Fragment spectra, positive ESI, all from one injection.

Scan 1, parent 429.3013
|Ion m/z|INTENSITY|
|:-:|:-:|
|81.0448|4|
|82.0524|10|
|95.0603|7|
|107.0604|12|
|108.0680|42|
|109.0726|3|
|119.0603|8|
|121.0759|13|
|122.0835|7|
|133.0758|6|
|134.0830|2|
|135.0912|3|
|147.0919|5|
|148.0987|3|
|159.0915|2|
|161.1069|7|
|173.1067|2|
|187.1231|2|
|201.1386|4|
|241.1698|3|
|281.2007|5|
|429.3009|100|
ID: Small ions: 95.0603 C5H7N2+, 81.0448 C4H5N2+. Tentative formulas, best first: C28H37N4+ (96% of fragment height). Retention 21.7 min.

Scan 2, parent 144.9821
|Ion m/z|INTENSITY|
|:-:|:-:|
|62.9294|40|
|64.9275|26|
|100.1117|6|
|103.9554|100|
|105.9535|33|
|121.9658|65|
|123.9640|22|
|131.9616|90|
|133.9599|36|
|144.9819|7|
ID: Reads as inorganic or metal-containing ion. Retention 20.7 min.

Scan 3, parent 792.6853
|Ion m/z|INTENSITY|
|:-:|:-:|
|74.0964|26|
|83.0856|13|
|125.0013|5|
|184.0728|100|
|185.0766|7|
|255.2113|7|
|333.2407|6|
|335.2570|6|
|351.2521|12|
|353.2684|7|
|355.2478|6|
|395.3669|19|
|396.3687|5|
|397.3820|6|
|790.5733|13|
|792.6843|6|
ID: Small ions: 83.0856 C6H11+, 74.0964 C4H12N+. Retention 19.1 min.

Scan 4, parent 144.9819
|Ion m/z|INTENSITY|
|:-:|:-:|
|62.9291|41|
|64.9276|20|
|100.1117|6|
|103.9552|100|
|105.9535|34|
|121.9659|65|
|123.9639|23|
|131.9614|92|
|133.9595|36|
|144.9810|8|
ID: Reads as inorganic or metal-containing ion. Retention 19.1 min.

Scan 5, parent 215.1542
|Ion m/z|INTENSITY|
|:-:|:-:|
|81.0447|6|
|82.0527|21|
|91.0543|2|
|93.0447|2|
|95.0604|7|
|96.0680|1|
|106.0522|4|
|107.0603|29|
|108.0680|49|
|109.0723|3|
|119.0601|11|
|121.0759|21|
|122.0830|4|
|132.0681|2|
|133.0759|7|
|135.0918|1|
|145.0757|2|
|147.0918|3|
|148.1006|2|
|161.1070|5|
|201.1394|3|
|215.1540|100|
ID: C14H19N2+; most likely C14H18N2 as [M+H]+. No structure assigned. Retention 21.7 min.
Peak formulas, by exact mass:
81.0447 = C4H5N2+
91.0543 = C7H7+
95.0604 = C5H7N2+
107.0603 = C6H7N2+
119.0601 = C7H7N2+
201.1394 = C13H17N2+
215.1540 = C14H19N2+ precursor

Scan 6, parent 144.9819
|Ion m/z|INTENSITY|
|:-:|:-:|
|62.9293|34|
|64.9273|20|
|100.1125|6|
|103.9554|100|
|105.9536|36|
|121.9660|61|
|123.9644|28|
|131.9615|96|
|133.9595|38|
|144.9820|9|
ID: Reads as inorganic or metal-containing ion. Retention 20.2 min.

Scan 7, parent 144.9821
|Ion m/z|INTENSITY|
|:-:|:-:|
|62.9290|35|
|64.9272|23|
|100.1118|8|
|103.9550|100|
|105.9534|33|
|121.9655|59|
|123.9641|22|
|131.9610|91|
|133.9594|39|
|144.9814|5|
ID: Reads as inorganic or metal-containing ion. Retention 21.3 min.

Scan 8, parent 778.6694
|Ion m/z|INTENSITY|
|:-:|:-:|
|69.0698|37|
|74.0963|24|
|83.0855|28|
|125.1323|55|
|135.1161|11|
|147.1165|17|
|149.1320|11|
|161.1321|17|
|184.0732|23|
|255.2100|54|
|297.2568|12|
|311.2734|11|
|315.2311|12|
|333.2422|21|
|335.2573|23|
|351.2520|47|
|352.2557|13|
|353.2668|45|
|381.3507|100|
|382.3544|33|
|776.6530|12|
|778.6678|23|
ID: Tentative composition C51H88NO4+. Retention 19.1 min.
Peak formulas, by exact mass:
69.0698 = C5H9+
83.0855 = C6H11+
125.1323 = C9H17+
135.1161 = C10H15+
147.1165 = C11H15+
149.1320 = C11H17+
161.1321 = C12H17+
255.2100 = C19H27+
297.2568 = C22H33+
311.2734 = C23H35+
315.2311 = C21H31O2+
333.2422 = C21H33O3+
335.2573 = C21H35O3+
351.2520 = C21H35O4+
353.2668 = C21H37O4+
381.3507 = C28H45+
778.6678 = C51H88NO4+ precursor

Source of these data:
Species: Spongionella (sponge)
Material: frozen sponge tissue
Setting: Solomon Islands
Method: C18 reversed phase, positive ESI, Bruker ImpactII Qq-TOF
Extract: dichloromethane-methanol (1:1)
Title: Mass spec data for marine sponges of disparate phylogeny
